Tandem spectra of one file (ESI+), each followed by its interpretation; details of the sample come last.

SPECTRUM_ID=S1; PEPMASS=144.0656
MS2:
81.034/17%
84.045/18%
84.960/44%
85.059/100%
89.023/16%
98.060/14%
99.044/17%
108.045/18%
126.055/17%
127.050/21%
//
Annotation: Small ions: 99.044 C5H7O2+, 98.060 C5H8NO+, 84.045 C4H6NO+, 81.034 C5H5O+. No confident formula. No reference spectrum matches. tR 192 s.

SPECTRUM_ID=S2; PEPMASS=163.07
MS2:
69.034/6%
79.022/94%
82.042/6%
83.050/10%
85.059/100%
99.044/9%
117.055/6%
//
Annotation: Small ions: 117.055 C5H9O3+. No confident formula. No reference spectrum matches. tR 202 s.

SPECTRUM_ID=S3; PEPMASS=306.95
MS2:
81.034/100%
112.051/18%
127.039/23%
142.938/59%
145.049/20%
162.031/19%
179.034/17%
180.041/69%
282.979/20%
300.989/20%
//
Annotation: Small ions: 81.034 C5H5O+. No confident formula. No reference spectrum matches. tR 191 s.

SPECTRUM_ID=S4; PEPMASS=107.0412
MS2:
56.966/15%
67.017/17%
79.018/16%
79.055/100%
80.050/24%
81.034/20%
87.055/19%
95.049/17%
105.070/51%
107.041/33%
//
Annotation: No confident formula. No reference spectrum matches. tR 203 s.

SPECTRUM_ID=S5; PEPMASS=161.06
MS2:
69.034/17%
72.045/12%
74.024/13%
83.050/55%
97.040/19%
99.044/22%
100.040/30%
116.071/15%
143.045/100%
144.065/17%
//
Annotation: Small ions: 83.050 C5H7O+, 69.034 C4H5O+. No confident formula. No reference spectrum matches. tR 184 s.

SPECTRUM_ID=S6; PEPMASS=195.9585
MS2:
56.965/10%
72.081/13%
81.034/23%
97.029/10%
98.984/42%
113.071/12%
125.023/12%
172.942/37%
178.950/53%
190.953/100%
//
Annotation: No confident formula. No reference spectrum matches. tR 201 s.

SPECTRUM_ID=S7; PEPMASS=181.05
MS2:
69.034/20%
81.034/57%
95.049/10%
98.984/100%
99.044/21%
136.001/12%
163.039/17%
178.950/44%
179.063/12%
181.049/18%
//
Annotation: Small ions: 99.044 C5H7O2+, 95.049 C6H7O+, 81.034 C5H5O+, 69.034 C4H5O+. No confident formula. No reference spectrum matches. tR 199 s.

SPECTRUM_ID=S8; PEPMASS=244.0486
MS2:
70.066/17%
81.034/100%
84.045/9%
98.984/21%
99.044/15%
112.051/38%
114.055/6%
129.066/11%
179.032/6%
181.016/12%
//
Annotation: Small ions: 129.066 C5H9N2O2+, 114.055 C5H8NO2+, 112.051 C4H6N3O+, 99.044 C5H7O2+, 84.045 C4H6NO+, 81.034 C5H5O+, 70.066 C4H8N+. No confident formula. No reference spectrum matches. tR 187 s.

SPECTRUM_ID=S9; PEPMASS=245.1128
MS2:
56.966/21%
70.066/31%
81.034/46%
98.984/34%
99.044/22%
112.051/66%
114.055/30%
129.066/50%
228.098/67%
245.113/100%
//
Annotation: Small ions: 129.066 C5H9N2O2+, 114.055 C5H8NO2+, 112.051 C4H6N3O+, 99.044 C5H7O2+, 81.034 C5H5O+, 70.066 C4H8N+. No confident formula. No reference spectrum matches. tR 185 s.

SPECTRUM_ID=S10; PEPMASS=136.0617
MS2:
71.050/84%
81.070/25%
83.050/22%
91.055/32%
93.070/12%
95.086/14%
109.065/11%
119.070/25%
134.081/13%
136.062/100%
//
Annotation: Small ions: 91.055 C7H7+, 83.050 C5H7O+, 71.050 C4H7O+. No confident formula. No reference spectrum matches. tR 198 s.

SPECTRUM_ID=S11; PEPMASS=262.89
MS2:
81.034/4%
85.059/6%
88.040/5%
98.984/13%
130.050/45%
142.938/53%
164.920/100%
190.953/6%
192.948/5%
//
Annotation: Reads as inorganic or metal-containing ion. tR 201 s.

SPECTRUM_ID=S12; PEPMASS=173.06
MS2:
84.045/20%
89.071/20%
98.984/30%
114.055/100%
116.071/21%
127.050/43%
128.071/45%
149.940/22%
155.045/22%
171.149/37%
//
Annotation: No confident formula. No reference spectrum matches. tR 183 s.

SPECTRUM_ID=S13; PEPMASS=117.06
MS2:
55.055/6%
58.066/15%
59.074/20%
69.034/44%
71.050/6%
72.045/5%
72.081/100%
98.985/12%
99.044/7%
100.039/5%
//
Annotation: Small ions: 72.081 C4H10N+, 58.066 C3H8N+, 55.055 C4H7+. No confident formula. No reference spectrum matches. tR 192 s.

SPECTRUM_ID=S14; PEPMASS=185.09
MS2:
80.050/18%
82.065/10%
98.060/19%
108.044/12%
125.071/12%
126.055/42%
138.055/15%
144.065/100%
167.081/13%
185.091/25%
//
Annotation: Small ions: 144.065 C6H10NO3+. No confident formula. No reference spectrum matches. tR 185 s.

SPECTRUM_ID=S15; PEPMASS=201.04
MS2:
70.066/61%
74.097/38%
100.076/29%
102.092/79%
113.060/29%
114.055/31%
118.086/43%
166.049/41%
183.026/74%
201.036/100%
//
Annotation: Small ions: 113.060 C6H9O2+. No confident formula. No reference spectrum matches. tR 194 s.

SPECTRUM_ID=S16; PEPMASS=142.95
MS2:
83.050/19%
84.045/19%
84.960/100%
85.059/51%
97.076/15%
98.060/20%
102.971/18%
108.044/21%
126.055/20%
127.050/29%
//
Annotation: No confident formula. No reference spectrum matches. tR 197 s.

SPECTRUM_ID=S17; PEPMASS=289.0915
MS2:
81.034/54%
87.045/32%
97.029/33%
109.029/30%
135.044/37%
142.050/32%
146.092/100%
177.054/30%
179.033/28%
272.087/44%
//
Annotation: Small ions: 146.092 C5H12N3O2+, 142.050 C6H8NO3+, 109.029 C6H5O2+, 97.029 C5H5O2+, 87.045 C4H7O2+, 81.034 C5H5O+. No confident formula. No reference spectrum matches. tR 186 s.

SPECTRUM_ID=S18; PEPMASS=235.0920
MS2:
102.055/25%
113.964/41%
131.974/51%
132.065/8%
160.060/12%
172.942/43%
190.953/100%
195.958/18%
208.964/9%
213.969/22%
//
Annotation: Small ions: 132.065 C5H10NO3+, 102.055 C4H8NO2+. No confident formula. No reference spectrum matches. tR 199 s.

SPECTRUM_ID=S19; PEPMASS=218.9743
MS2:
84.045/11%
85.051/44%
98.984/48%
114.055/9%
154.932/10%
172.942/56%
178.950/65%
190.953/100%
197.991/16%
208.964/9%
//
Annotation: Reads as inorganic or metal-containing ion. This scan alone may not settle the call. tR 201 s.

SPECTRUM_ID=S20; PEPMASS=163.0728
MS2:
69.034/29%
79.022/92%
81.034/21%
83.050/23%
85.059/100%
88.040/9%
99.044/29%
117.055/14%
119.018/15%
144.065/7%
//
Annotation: Small ions: 117.055 C5H9O3+, 99.044 C5H7O2+, 88.040 C3H6NO2+, 83.050 C5H7O+, 81.034 C5H5O+, 69.034 C4H5O+. No confident formula. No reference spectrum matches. tR 190 s.

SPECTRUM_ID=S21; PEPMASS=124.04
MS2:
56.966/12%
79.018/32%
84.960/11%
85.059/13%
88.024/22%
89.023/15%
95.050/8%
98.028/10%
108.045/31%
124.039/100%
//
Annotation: Small ions: 108.045 C6H6NO+, 79.018 C5H3O+. No confident formula. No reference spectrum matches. tR 195 s.

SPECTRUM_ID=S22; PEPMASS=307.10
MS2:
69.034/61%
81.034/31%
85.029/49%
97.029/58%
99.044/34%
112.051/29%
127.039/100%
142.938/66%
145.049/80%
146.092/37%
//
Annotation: Small ions: 146.092 C5H12N3O2+, 112.051 C4H6N3O+, 99.044 C5H7O2+, 97.029 C5H5O2+, 85.029 C4H5O2+, 81.034 C5H5O+, 69.034 C4H5O+. No confident formula. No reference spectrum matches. tR 186 s.

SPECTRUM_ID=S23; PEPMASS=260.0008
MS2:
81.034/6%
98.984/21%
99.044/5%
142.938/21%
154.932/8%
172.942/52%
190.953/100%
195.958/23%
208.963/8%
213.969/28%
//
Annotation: Reads as inorganic or metal-containing ion. tR 201 s.

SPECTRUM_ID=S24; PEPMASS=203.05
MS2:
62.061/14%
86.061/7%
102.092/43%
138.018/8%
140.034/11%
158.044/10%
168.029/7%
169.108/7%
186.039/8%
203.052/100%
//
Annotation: Small ions: 86.061 C4H8NO+, 62.061 C2H8NO+. No confident formula. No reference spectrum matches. tR 190 s.

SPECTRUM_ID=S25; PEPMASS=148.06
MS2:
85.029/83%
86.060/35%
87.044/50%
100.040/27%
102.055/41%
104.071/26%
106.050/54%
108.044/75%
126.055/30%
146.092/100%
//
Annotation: Small ions: 106.050 C3H8NO3+, 104.071 C4H10NO2+, 102.055 C4H8NO2+, 100.040 C4H6NO2+, 87.044 C4H7O2+, 86.060 C4H8NO+, 85.029 C4H5O2+. No confident formula. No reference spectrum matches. tR 186 s.

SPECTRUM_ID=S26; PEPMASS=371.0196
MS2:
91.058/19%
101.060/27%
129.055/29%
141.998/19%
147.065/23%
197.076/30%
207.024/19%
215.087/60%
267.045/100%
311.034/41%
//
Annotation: Small ions: 101.060 C5H9O2+. No confident formula. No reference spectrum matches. tR 189 s.

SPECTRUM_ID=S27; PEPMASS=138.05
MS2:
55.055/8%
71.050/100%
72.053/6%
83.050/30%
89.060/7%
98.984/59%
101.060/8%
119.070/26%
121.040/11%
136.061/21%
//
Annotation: No confident formula. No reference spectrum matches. tR 184 s.

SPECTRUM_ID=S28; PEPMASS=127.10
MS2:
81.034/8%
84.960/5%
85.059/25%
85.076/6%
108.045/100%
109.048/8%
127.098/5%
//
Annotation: Small ions: 85.076 C4H9N2+. No confident formula. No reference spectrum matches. tR 192 s.

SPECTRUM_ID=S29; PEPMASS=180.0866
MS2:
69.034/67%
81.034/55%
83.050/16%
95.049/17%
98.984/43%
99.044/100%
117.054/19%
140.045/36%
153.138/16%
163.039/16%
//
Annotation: Small ions: 117.054 C5H9O3+. No confident formula. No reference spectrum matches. tR 183 s.

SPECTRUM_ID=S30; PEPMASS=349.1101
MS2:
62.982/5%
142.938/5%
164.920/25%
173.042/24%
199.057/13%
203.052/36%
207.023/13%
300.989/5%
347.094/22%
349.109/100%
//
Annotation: No confident formula. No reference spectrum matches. tR 193 s.

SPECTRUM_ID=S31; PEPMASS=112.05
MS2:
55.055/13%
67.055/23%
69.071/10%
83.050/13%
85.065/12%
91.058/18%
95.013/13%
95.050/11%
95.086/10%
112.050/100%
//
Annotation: No confident formula. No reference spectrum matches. tR 198 s.

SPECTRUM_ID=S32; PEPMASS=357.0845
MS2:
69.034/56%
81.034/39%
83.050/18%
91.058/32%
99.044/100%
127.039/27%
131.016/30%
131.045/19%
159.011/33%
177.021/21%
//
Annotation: Small ions: 127.039 C6H7O3+, 99.044 C5H7O2+, 83.050 C5H7O+, 81.034 C5H5O+, 69.034 C4H5O+. No confident formula. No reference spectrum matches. tR 187 s.

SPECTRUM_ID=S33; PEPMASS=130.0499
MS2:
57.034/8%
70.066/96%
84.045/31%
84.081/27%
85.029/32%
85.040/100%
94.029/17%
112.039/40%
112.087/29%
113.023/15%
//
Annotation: Small ions: 113.023 C5H5O3+, 112.039 C5H6NO2+, 85.040 C3H5N2O+, 85.029 C4H5O2+, 84.045 C4H6NO+, 70.066 C4H8N+, 57.034 C3H5O+. No confident formula. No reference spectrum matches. tR 185 s.

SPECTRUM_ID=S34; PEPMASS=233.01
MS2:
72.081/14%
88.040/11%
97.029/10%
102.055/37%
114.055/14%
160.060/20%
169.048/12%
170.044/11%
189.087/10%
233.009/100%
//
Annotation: Small ions: 97.029 C5H5O2+. No confident formula. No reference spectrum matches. tR 188 s.

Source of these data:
Sample origin: Nostoc punctiforme
Acquired on: Q Exactive
Preparation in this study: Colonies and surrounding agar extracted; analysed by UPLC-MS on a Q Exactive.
Strain: ATCC 29133 (PCC 73102)
Medium: BG110 agar (no nitrogen)
Genotype: wild type
Extract: colony and surrounding agar
Title: Nostoc punctiforme ATCC 29133
